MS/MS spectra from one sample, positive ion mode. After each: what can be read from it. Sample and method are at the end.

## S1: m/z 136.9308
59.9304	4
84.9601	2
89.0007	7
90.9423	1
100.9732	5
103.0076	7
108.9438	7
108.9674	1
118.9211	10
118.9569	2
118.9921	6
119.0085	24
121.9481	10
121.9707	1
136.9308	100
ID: Likely inorganic or metal-containing ion. (p = 0.65). Retention 6.3 min.

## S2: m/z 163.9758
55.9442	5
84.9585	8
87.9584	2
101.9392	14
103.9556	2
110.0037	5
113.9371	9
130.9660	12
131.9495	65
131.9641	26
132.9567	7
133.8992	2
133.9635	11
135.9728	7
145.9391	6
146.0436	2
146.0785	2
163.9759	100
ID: Likely inorganic or metal-containing ion. (p = 0.80). Retention 6.4 min.

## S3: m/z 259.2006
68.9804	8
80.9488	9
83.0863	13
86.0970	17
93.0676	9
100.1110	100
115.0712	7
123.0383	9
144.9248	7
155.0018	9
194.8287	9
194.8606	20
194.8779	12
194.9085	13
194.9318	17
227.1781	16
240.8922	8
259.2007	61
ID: Likely formula C13H26N2O3 ([M+H]+, ion C13H27N2O3+). Retention 6.2 min.

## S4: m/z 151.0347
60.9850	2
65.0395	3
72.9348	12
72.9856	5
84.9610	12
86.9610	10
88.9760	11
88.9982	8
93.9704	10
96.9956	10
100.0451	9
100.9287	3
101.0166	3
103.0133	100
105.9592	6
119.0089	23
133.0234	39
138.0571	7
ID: Precursor loses H2O to 133.0234, CH4O to 119.0089. No confident formula. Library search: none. Retention 6.3 min.

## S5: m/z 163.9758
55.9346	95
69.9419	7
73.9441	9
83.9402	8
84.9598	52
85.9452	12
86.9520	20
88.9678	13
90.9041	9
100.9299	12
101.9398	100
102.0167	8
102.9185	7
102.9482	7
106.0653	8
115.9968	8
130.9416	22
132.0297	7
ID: Likely inorganic or metal-containing ion. (p = 0.80). Retention 5.8 min.

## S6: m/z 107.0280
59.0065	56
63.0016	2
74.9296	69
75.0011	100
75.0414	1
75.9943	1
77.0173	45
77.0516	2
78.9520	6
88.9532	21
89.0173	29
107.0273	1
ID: Precursor loses H2O to 89.0173, CH2O to 77.0173, CH4O to 75.0011. No confident formula. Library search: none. Retention 5.9 min.

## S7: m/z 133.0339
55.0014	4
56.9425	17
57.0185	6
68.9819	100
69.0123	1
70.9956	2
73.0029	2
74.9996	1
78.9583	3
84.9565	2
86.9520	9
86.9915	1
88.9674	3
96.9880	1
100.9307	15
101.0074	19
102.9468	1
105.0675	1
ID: Reads as magnesium adduct ion (MgC3H9O4+). (p = 0.74). Retention 5.9 min.

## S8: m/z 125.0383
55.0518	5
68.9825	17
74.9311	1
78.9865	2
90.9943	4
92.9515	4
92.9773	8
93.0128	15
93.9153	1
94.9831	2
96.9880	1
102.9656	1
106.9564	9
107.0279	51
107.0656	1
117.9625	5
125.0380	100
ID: Reads as aluminium adduct ion (AlC2H10O4+). (p = 0.79). Retention 6.1 min.

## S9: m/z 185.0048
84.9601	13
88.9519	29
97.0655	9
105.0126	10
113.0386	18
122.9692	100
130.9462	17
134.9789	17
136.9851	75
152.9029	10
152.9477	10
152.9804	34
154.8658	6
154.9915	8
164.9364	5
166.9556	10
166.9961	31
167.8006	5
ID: Likely inorganic or metal-containing ion. (p = 0.80). Retention 6.3 min.

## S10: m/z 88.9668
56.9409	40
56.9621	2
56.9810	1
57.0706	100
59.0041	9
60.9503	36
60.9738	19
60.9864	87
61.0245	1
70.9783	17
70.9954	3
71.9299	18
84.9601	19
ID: Likely inorganic or metal-containing ion. (p = 0.80). Retention 6.2 min.

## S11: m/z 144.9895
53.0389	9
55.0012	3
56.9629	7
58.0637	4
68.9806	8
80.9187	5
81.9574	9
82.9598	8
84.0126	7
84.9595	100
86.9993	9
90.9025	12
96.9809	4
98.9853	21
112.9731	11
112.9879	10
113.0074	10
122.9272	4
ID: Likely inorganic or metal-containing ion. (p = 0.80). Retention 6.0 min.

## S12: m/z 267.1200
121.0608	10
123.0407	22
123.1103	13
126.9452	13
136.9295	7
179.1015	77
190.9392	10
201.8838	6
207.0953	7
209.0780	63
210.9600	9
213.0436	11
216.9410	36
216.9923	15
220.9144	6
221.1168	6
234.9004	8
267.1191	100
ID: Best ion formula, uncertain: C12H20NaO5+. A better scan would help confirm this. Retention 6.4 min.

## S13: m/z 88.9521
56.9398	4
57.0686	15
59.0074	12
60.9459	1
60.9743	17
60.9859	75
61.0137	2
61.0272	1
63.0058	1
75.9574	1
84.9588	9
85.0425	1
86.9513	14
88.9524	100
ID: Likely inorganic or metal-containing ion. (p = 0.80). Retention 5.9 min.

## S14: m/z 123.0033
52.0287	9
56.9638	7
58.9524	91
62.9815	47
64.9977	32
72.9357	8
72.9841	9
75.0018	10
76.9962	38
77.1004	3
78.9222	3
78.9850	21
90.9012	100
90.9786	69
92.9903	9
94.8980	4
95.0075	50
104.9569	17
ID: Precursor loses CO to 95.0075, C2H4O2 to 62.9815. No confident formula. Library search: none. Retention 6.1 min.

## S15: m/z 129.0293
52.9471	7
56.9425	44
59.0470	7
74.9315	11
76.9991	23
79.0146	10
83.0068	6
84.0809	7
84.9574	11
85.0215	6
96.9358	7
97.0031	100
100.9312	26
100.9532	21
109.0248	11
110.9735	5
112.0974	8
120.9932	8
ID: Precursor loses CH4O to 97.0031. No confident formula. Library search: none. Retention 6.1 min.

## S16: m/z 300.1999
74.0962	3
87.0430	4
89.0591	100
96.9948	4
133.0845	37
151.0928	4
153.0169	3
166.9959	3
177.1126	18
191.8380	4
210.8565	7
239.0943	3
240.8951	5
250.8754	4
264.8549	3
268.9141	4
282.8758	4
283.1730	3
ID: Best ion formula, uncertain: C12H30NO7+. Another ion of the same compound would help confirm this. (p = 0.79). Retention 6.3 min.
Peak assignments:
133.0845 C6H13O3+
89.0591 C4H9O2+

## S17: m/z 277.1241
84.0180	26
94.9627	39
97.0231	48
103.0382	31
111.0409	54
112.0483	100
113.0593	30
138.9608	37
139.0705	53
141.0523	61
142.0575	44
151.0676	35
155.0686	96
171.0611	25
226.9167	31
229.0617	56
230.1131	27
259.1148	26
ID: No confident formula. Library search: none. Retention 6.0 min.

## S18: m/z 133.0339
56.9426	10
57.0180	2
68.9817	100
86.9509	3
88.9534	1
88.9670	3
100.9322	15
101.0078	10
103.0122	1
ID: Reads as magnesium adduct ion (MgC3H9O4+). (p = 0.74). Retention 6.4 min.

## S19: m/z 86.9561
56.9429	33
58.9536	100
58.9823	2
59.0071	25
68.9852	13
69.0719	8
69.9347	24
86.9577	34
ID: Likely inorganic or metal-containing ion. (p = 0.65). Retention 6.1 min.

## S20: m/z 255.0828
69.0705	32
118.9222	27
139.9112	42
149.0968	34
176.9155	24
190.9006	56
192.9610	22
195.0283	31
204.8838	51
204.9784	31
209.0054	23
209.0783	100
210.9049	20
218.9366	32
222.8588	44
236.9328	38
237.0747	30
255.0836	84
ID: Best ion formula, uncertain: C10H16NaO6+. Some main peaks are unassigned, so the spectrum may be mixed. Retention 5.9 min.

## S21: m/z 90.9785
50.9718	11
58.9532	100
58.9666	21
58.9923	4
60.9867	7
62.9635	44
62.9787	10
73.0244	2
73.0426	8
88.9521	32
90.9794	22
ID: Likely inorganic or metal-containing ion. (p = 0.80). Retention 6.1 min.

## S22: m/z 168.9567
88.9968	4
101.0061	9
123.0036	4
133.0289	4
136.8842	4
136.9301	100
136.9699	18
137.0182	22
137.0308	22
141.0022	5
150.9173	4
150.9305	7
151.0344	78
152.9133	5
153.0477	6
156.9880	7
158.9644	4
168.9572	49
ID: Likely inorganic or metal-containing ion. A better scan would help confirm this. (p = 0.78). Retention 5.8 min.

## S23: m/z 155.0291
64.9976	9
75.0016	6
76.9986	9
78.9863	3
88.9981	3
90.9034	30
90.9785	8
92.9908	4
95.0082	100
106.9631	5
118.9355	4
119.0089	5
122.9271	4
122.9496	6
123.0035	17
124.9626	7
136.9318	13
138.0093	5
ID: Precursor loses CH4O to 123.0035, C2H4O2 to 95.0082. No confident formula. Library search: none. Retention 6.1 min.

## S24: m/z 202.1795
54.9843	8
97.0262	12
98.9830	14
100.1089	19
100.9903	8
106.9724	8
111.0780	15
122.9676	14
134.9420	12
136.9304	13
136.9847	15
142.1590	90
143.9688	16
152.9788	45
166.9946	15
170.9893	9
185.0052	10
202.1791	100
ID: Composition C11H24NO2+; not identified further. Some main peaks are unassigned, so the spectrum may be mixed. Retention 6.2 min.

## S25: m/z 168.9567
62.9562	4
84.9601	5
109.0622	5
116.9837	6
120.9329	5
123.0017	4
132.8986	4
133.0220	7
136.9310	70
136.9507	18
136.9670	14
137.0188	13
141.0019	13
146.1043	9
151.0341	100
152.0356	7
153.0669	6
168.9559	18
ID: Likely inorganic or metal-containing ion. (p = 0.80). Retention 6.4 min.

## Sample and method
Source: Mus musculus
Acquired on: 6545 Q-TOF LC/MS
Sample: treatment: ARDS, engineered EVs (IL10); latitude and longitude as deposited: 40.00 N, 83.02 W; material: bronchoalveolar lavage fluid; extract: chloroform-methanol-water (1:3:1); health: ARDS
Project: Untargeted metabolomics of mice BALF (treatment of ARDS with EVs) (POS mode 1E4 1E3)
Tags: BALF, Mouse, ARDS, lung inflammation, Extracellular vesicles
